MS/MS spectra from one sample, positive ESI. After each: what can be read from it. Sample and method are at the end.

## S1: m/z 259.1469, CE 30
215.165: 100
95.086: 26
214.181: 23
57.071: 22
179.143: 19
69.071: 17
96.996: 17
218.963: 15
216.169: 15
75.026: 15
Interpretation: Low-mass fragments fit 95.086 C7H11+, 69.071 C5H9+. Formula: undetermined. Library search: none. It comes off at 11.4 min.

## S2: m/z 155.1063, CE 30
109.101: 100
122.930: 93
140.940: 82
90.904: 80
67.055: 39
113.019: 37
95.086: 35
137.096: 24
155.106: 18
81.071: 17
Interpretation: Likely formula C9H14O2 ([M+H]+, ion C9H15O2+). Much of the strong signal is not assigned to this ion. It comes off at 11.4 min.

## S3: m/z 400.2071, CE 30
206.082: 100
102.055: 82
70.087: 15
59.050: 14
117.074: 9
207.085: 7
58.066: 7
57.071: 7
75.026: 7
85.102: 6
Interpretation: Ranked ion formulas (unconfirmed): C18H30N3O7+ (score 0.71, explains 60%). The first would be C18H29N3O7 as [M+H]+. Under C18H30N3O7+: peaks explained: 206.082 C11H12NO3+, 102.055 C4H8NO2+, 85.102 C6H13+, 59.050 C3H7O+, 58.066 C3H8N+, 57.071 C4H9+. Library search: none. It comes off at 11.5 min.

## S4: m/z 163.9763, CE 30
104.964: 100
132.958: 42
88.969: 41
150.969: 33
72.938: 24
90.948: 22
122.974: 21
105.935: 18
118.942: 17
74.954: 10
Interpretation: Reads as inorganic or metal-containing ion. It comes off at 11.5 min.

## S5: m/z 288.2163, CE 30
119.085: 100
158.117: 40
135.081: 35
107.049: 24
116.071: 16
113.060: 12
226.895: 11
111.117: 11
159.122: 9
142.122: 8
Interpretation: Best ion formula, uncertain: C15H30NO4+. It comes off at 11.5 min.
Peaks:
107.049: C7H7O+
111.117: C8H15+
113.060: C6H9O2+
116.071: C5H10NO2+
119.085: C9H11+
135.081: C9H11O+
142.122: C8H16NO+
158.117: C8H16NO2+

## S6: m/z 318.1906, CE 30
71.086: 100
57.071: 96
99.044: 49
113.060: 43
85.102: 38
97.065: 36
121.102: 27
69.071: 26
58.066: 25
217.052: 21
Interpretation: Best ion formula, uncertain: C15H28NO6+. It comes off at 11.5 min.
Peaks:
57.071: C4H9+
69.071: C5H9+
71.086: C5H11+
85.102: C6H13+
97.065: C6H9O+
99.044: C5H7O2+
113.060: C6H9O2+
121.102: C9H13+

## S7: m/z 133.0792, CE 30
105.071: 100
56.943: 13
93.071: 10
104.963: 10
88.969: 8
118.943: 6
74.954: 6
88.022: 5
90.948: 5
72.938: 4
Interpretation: Best ion formula, uncertain: C5H13N2S+. Much of the strong signal is not assigned to this ion. It comes off at 11.5 min.

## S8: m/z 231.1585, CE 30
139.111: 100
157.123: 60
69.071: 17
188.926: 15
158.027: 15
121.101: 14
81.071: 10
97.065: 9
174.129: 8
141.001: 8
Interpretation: Best ion formula, uncertain: C12H23O4+. Another ion of the same compound would help confirm this. It comes off at 11.5 min.
Peaks:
69.071: C5H9+
81.071: C6H9+
97.065: C6H9O+
121.101: C9H13+
139.111: C9H15O+ loss of C3H8O3
157.123: C9H17O2+ loss of C3H6O2

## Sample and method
Sample origin: Homo sapiens
Instrument: Agilent 6545 QTOF
Preparation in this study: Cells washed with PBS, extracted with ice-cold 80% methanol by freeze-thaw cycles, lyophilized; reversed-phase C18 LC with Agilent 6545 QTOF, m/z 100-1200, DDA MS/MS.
Genotype: KDM2B knockdown (shKDM2B)
Strain: MDA-MB-231
Extract: 80% methanol
Material: breast cancer cells
Run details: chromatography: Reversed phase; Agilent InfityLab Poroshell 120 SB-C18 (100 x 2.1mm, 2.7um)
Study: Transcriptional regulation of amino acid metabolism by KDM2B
